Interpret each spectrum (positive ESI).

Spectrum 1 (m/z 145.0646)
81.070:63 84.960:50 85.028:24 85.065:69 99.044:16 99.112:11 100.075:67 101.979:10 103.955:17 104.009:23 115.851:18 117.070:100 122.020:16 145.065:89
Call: C10H9O+; most likely C10H8O as [M+H]+. No structure assigned. Eluted at 4.5 min.

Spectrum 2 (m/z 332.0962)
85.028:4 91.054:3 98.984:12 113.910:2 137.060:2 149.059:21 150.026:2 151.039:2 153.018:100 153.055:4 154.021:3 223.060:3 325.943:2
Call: Ranked ion formulas (unconfirmed): C13H18NO9+ (score 0.25, explains 71%). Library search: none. Eluted at 4.2 min.

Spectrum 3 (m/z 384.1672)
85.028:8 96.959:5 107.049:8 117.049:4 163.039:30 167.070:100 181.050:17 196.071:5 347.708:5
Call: Small ions: 107.049 C7H7O+, 85.028 C4H5O2+. Formula: undetermined. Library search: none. Eluted at 4.1 min.

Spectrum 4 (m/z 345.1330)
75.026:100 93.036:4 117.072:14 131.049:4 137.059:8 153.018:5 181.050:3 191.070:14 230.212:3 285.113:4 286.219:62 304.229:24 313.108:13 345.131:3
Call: Composition C19H21O6+; not identified further. This scan alone may not settle the call. Much of the strong signal is not assigned to this ion. Eluted at 4.3 min.

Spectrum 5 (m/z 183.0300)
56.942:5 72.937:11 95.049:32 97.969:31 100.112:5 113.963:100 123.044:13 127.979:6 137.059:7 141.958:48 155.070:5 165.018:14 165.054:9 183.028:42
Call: Small ions: 123.044 C7H7O2+, 95.049 C6H7O+. Formula: undetermined. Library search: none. Eluted at 4.1 min.

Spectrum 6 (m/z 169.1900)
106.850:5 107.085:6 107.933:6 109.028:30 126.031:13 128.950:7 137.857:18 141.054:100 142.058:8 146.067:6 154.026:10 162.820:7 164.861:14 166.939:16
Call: Formula: undetermined. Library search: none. Eluted at 4.5 min.

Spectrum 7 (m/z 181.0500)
105.033:25[C7H5O+ loss of C2H4O3] 107.049:14[C7H7O+ loss of C2H2O3] 111.968:29 119.049:21[C8H7O+ loss of CH2O3] 121.065:13 125.059:42[C7H9O2+ loss of C2O2] 135.044:14[C8H7O2+ loss of CH2O2] 137.060:98[C8H9O2+ loss of CO2] 139.963:16 145.930:20 151.075:28 153.055:41[C8H9O3+ loss of CO] 163.940:17 181.049:100[precursor]
Call: C9H9O4+; most likely C9H8O4 as [M+H]+. No structure assigned. Eluted at 4.1 min.

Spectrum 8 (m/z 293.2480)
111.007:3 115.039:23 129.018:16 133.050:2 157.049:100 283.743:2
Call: Formula: undetermined. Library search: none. Eluted at 4.4 min.

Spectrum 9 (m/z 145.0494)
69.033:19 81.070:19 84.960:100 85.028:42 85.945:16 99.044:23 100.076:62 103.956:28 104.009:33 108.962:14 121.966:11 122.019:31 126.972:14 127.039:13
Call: Ion formula probably C6H9O4+. Much of the strong signal is not assigned to this ion. Eluted at 4.1 min.

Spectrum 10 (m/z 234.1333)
83.049:9[C5H7O+] 100.112:8 107.049:17[C7H7O+] 111.044:23[C6H7O2+] 113.964:20 139.039:10[C7H7O3+ loss of C3H13NO2] 155.070:35[C8H11O3+ loss of C2H9NO2] 173.080:56[C8H13O4+ loss of C2H7NO] 181.049:16 189.021:15 199.059:24 217.107:100[C10H17O5+ loss of NH3] 217.195:8 218.110:8
Call: Tentatively Lactone G (AA-DEG), O=C1CCCCC(=O)OCCOCCO1 (C10H16O5, [M+NH4]+). Eluted at 4.0 min.
Possible structures for C10H16O5 [M+NH4]+ (probability): Lactone G (AA-DEG), O=C1CCCCC(=O)OCCOCCO1, p=0.51; other, p=0.49

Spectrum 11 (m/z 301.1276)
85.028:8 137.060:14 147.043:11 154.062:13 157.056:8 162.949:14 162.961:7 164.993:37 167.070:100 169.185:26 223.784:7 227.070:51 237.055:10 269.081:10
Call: Ion formula probably C14H21O7+. Eluted at 4.4 min.

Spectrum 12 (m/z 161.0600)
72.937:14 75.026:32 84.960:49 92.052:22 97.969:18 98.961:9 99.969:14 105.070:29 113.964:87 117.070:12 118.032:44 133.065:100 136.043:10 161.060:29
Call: Ion formula probably C10H9O2+. Much of the strong signal is not assigned to this ion. Eluted at 4.0 min.

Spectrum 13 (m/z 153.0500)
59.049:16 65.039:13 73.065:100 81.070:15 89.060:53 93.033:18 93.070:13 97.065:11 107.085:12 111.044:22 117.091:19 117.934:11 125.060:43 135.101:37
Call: Small ions: 97.065 C6H9O+, 93.070 C7H9+, 65.039 C5H5+. Formula: undetermined. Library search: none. Eluted at 4.0 min.

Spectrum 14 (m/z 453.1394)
101.979:6 123.044:59[C7H7O2+] 139.039:100[C7H7O3+] 147.044:9[C9H7O2+] 153.018:7[C7H5O4+] 165.054:13[C9H9O3+] 187.778:7 247.056:8
Call: [M+H]+ of C21H24O11; a weak lead is Catechin 7-O-glucopyranoside, OCC1OC(Oc2cc(O)c3c(c2)OC(c2ccc(O)c(O)c2)C(O)C3)C(O)C(O)C1O or something close to it. Eluted at 4.0 min.
Possible structures for C21H24O11 [M+H]+ (probability): Catechin 7-O-glucopyranoside, OCC1OC(Oc2cc(O)c3c(c2)OC(c2ccc(O)c(O)c2)C(O)C3)C(O)C(O)C1O, p=0.30; Catechin-5-O-glucoside, OCC1OC(Oc2cc(O)cc3c2CC(O)C(c2ccc(O)c(O)c2)O3)C(O)C(O)C1O, p=0.17; Catechin 4'-O-glucopyranoside, OCC1OC(Oc2ccc(C3Oc4cc(O)cc(O)c4CC3O)cc2O)C(O)C(O)C1O, p=0.07; Catechin 3'-glucoside, OCC1OC(Oc2cc(C3Oc4cc(O)cc(O)c4CC3O)ccc2O)C(O)C(O)C1O, p=0.05; other, p=0.41

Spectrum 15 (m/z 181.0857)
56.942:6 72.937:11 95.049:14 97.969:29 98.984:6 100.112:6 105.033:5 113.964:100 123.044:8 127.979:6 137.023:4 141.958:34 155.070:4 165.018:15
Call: Composition C10H13O3+; not identified further. May be an in-source fragment. Much of the strong signal is not assigned to this ion. Eluted at 4.4 min.

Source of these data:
The study covers: Bacteria, Fungi
MS platform: Q Exactive Plus
This injection: method: reverse phase LC-MS/MS, Q Exactive Plus; material: wood shavings extract
Data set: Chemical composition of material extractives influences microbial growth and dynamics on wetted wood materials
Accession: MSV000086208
